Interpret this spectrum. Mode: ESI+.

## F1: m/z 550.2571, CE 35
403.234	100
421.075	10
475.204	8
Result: Candidate ion formulas, none certain: C27H40N3O7S+ (79% of fragment height). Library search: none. tR 4218 s.

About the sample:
Listed for the study as a whole: Petroselinum crispum, blank sample
MS platform: LTQ-FT (Thermo Fisher Scientific)
Sample: tissue: shoot; organism: Petroselinum crispum; treatment: greenhouse grown; cultivar: Paramount
Study: LC-MS analysis of parsley
